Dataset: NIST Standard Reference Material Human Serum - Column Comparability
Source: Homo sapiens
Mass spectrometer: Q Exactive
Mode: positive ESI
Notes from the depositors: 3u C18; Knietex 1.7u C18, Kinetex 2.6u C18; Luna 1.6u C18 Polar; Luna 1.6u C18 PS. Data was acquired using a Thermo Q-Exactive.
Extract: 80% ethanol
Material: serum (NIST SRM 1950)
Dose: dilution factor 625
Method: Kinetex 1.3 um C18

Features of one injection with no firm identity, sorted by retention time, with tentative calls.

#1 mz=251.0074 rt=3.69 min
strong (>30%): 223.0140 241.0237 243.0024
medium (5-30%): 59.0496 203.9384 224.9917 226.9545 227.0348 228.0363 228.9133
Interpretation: Mass differences fit CO to 223.0140. No formula scored well. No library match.

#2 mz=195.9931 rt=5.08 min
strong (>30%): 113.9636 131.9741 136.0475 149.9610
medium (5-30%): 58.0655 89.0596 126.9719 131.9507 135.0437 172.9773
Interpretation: Likely inorganic or metal-containing ion. (p = 0.80)

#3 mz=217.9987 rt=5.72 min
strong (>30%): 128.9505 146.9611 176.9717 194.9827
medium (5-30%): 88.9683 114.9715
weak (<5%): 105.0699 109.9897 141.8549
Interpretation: Likely inorganic or metal-containing ion. (p = 0.80)

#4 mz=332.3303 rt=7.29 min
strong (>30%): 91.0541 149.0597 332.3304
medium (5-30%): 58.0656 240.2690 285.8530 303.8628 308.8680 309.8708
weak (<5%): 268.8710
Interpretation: The ion is C23H42N+. Likely class: Benzene and substituted derivatives. A better scan would help confirm this. (p = 0.98).
Annotated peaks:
- 332.3304 precursor
- 240.2690 C16H34N+ (C7H8 lost)
- 91.0541 C7H7+
- 58.0656 C3H8N+

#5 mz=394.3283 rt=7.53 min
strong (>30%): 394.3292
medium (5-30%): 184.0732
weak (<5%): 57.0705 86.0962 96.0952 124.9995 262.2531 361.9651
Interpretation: No formula scored well. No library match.

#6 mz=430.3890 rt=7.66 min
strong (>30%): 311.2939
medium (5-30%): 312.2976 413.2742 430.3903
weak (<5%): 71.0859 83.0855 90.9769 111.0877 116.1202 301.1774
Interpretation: Likely formula C25H52NO4 ([M]+, ion C25H52NO4+). (p = 0.81).
Annotated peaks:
- 430.3903 precursor
- 311.2939 C20H39O2+
Structure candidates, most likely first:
- bis(2-hydroxyethyl)-methyl-(2-octadecanoyloxyethyl)azanium, CCCCCCCCCCCCCCCCCC(=O)OCC[N+](C)(CCO)CCO as [M]+ 0.54
- 2-(2-prop-2-enoxyethoxy)ethyl octadecanoate, C=CCOCCOCCOC(=O)CCCCCCCCCCCCCCCCC as [M+NH4]+ 0.04
- 2-[2-[2-(methylamino)ethoxy]ethoxy]ethyl octadecanoate, CCCCCCCCCCCCCCCCCC(=O)OCCOCCOCCNC as [M+H]+ 0.03
- none of these 0.39

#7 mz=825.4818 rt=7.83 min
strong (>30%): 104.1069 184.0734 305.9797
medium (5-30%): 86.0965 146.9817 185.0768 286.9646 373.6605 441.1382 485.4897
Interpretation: No formula scored well. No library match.

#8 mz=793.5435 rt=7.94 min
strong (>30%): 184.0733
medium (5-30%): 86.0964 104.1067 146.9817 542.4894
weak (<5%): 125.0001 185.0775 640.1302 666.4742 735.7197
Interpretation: No formula scored well. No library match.

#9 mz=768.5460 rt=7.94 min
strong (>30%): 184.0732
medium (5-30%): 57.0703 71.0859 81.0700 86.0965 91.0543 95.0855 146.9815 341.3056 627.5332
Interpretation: No formula scored well. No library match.

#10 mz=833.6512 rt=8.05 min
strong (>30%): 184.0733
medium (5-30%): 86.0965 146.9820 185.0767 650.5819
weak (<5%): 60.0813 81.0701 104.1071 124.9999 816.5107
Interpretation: Tentative composition C47H91N2NaO6P+. (p = 0.67).
Annotated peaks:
- 146.9820 C2H5NaO4P+
- 86.0965 C5H12N+

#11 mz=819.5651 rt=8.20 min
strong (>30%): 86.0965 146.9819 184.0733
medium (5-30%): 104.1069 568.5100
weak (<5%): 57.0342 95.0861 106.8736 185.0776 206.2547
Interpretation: No formula scored well. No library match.

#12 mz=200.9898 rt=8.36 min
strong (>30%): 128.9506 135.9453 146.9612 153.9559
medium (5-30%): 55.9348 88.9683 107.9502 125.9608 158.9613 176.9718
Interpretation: Likely inorganic or metal-containing ion. (p = 0.80)

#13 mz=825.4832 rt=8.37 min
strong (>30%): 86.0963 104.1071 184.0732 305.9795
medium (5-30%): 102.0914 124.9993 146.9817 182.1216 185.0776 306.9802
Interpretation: No formula scored well. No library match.

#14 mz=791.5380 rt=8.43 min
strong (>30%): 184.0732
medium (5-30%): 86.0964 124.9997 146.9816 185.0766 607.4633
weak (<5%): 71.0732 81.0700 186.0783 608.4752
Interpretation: Tentative composition C45H77NO8P+.

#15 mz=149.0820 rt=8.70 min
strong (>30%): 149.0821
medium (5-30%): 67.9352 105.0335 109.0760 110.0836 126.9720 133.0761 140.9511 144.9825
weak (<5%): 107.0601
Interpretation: Tentative composition C7H9N4+.

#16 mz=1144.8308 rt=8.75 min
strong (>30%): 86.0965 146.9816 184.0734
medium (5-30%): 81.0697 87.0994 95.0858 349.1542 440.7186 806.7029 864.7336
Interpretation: No formula scored well. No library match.

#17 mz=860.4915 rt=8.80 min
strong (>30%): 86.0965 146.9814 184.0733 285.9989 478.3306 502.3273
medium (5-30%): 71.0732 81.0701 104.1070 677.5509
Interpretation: No formula scored well. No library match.

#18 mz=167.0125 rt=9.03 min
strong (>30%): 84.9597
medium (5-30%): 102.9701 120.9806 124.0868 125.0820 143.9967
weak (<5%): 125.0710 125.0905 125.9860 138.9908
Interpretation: Likely calcium adduct ion: CaC5H7N2O2+. (p = 0.89)

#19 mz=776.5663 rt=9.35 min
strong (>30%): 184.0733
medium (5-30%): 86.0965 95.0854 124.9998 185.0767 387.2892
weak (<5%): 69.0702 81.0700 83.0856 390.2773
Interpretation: No formula scored well. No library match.

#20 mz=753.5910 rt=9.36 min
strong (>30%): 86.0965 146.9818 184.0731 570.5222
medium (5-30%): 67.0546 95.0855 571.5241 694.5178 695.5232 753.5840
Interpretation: The ion is C41H83N2NaO6P+. A better scan would help confirm this. (p = 0.92).
Annotated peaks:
- 753.5840 precursor
- 694.5178 C38H74NNaO6P+ (C3H9N lost)
- 146.9818 C2H5NaO4P+
- 95.0855 C7H11+
- 86.0965 C5H12N+
- 67.0546 C5H7+

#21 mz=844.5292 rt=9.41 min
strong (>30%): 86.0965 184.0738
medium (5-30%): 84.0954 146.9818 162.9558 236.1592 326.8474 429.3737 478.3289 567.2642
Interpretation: No formula scored well. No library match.

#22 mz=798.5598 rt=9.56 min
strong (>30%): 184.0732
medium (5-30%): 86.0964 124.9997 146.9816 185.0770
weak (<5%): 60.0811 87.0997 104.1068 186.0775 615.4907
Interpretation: Probably PC 36:4;O, C44H80NO9P, as [M+H]+. (p = 0.83).
Annotated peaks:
- 184.0732 C5H15NO4P+
- 124.9997 C2H6O4P+
- 86.0964 C5H12N+

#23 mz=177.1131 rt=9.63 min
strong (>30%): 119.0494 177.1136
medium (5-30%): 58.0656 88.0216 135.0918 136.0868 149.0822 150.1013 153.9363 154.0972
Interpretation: Tentative composition C9H13N4+. This ion alone may not settle the call.

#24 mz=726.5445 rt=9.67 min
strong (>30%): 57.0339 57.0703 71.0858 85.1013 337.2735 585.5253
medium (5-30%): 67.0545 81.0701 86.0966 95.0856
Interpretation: Probably PE O-36:4, C41H76NO7P, as [M+H]+. (p = 0.85).
Annotated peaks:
- 585.5253 C39H69O3+
- 337.2735 C21H37O3+
- 95.0856 C7H11+
- 86.0966 C5H12N+
- 85.1013 C6H13+
- 81.0701 C6H9+
- 71.0858 C5H11+
- 67.0545 C5H7+
- 57.0703 C4H9+
- 57.0339 C3H5O+

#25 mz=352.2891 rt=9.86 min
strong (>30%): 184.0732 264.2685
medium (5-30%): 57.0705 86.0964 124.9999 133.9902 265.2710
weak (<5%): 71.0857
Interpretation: No formula scored well. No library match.

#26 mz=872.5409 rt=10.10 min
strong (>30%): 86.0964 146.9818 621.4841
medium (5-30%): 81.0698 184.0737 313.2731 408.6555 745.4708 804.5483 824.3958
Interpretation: No formula scored well. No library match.

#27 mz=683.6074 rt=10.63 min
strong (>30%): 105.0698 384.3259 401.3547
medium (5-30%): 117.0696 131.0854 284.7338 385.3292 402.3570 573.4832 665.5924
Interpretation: No formula scored well. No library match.

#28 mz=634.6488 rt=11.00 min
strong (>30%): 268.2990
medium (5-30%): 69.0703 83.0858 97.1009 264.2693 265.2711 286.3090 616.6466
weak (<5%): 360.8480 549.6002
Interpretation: Likely formula C42H83NO2 ([M+H]+, ion C42H84NO2+). (p = 0.89).
Annotated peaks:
- 549.6002 C38H77O+ (C4H7NO lost)
- 286.3090 C18H40NO+
- 268.2990 C18H38N+
- 264.2693 C18H34N+
- 97.1009 C7H13+
- 83.0858 C6H11+
- 69.0703 C5H9+
Structure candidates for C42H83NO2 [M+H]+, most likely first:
- N-[(2S,3R)-3-hydroxyoctadecan-2-yl]tetracos-15-enamide, CCCCCCCCC=CCCCCCCCCCCCCCC(=O)NC(C)C(O)CCCCCCCCCCCCCCC 0.30
- none of these 0.70

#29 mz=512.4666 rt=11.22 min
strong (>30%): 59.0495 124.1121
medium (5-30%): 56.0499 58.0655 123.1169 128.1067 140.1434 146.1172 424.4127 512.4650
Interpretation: Tentative composition C31H62NO4+. (p = 0.82).
Annotated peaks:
- 512.4650 precursor
- 424.4127 C27H54NO2+ (C4H8O2 lost)
- 146.1172 C7H16NO2+
- 140.1434 C9H18N+
- 128.1067 C7H14NO+
- 124.1121 C8H14N+
- 123.1169 C9H15+
- 59.0495 C3H7O+
- 58.0655 C3H8N+
- 56.0499 C3H6N+

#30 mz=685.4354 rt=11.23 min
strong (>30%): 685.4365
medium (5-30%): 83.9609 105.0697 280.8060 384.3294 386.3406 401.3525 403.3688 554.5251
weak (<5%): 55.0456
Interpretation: The ion is C42H63NaO4P+. This ion alone may not settle the call.

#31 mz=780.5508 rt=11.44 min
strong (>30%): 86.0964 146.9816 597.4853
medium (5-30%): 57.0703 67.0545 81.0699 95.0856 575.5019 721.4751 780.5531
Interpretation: Likely formula C42H80NO8P ([M+Na]+, ion C42H80NNaO8P+). (p = 0.89).
Annotated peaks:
- 780.5531 precursor
- 721.4751 C39H71NaO8P+ (C3H9N lost)
- 146.9816 C2H5NaO4P+
- 95.0856 C7H11+
- 86.0964 C5H12N+
- 81.0699 C6H9+
- 67.0545 C5H7+
- 57.0703 C4H9+

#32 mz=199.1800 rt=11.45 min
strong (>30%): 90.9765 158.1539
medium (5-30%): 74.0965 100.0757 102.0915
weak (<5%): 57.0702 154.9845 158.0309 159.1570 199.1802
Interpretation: Tentative composition C11H23N2O+. (p = 0.89).
Annotated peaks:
- 199.1802 precursor
- 158.1539 C9H20NO+ (C2H3N lost)
- 102.0915 C5H12NO+ (C6H11N lost)
- 100.0757 C5H10NO+ (C6H13N lost)
- 74.0965 C4H12N+

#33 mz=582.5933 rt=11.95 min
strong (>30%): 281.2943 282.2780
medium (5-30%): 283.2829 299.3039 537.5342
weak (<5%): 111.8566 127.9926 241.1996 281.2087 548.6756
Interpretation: [M+NH4]+ of C36H72N2O2; a weak lead is N-[2-(hexadecanoylamino)ethyl]octadecanamide, CCCCCCCCCCCCCCCCCC(=O)NCCNC(=O)CCCCCCCCCCCCCCC or something close to it. (p = 0.64).
Annotated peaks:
- 537.5342 C34H69N2O2+ (C2H7N lost)
- 299.3039 C18H39N2O+
- 282.2780 C18H36NO+
- 281.2943 C18H37N2+
Structure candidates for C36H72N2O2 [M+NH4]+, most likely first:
- N-[2-(hexadecanoylamino)ethyl]octadecanamide, CCCCCCCCCCCCCCCCCC(=O)NCCNC(=O)CCCCCCCCCCCCCCC 0.64
- none of these 0.36

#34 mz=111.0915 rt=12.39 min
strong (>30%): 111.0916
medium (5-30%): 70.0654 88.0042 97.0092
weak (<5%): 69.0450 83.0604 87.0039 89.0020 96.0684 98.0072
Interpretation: The ion is C6H11N2+.
